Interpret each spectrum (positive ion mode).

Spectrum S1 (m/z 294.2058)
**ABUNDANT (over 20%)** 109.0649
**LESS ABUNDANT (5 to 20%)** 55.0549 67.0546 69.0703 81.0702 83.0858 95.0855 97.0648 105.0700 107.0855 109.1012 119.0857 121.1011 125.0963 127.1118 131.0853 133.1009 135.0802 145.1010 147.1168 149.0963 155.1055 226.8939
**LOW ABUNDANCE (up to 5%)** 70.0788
Low-mass fragments fit 149.0963 C10H13O+, 147.1168 C11H15+, 145.1010 C11H13+, 133.1009 C10H13+, 131.0853 C10H11+, 127.1118 C8H15O+, 125.0963 C8H13O+, 119.0857 C9H11+, 109.1012 C8H13+, 109.0649 C7H9O+, 107.0855 C8H11+, 105.0700 C8H9+, 97.0648 C6H9O+, 95.0855 C7H11+, 83.0858 C6H11+, 81.0702 C6H9+, 69.0703 C5H9+, 67.0546 C5H7+, 55.0549 C4H7+. Elutes at 3.7 min.

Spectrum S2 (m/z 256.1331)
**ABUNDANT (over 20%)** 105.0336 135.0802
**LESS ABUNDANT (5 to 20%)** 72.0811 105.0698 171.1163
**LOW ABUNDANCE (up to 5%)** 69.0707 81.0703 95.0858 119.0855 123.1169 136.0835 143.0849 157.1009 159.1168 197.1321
Low-mass fragments fit 105.0698 C8H9+, 72.0811 C4H10N+. Elutes at 3.8 min.

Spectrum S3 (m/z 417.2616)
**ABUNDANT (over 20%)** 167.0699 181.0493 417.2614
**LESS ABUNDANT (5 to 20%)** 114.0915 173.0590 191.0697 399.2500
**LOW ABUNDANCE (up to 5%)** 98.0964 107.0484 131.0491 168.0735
Low-mass fragments fit 114.0915 C6H12NO+, 98.0964 C6H12N+. Elutes at 4.0 min.

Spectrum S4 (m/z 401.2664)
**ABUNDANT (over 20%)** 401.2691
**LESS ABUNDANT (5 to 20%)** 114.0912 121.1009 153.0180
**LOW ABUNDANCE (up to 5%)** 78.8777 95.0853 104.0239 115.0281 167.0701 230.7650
Low-mass fragments fit 114.0912 C6H12NO+, 95.0853 C7H11+. Elutes at 4.1 min.

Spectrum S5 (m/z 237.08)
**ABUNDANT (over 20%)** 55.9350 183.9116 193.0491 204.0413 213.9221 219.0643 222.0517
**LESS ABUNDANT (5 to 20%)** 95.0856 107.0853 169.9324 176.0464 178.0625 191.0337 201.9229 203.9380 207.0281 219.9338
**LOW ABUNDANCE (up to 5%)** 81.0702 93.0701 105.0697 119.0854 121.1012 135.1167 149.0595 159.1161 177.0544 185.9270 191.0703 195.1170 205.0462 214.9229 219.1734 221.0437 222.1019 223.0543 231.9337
Low-mass fragments fit 107.0853 C8H11+, 95.0856 C7H11+. Elutes at 4.1 min.

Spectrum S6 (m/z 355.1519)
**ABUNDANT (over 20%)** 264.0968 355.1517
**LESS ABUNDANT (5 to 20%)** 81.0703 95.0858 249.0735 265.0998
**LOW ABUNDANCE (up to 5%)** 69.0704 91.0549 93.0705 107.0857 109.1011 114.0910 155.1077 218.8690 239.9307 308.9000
Low-mass fragments fit 95.0858 C7H11+, 81.0703 C6H9+. Elutes at 4.3 min.

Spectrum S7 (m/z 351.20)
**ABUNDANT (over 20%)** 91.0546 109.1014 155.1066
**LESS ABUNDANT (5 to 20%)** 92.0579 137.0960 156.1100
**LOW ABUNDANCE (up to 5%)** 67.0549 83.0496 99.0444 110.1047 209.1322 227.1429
Ion formula probably C19H28NO5+. What was isolated is the M+1 isotope of that ion. Elutes at 4.3 min.

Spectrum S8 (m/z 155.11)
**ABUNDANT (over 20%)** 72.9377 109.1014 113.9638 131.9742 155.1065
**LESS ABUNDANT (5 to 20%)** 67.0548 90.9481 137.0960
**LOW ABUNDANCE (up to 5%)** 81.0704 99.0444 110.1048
Unassigned. Elutes at 4.3 min.

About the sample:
Organism: Euphorbiaceae
Acquired on: Q-Exactive Plus
Study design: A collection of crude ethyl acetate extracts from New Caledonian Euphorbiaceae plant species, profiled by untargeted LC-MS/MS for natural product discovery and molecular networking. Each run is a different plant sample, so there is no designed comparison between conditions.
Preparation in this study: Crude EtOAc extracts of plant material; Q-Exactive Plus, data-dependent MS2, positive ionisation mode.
Run details: extract: ethyl acetate; material: plant crude extract; method: Q-Exactive Plus, ddMS2, positive mode; setting: New Caledonia
Project: New Caledonian Euphorbiaceae part1
Accession: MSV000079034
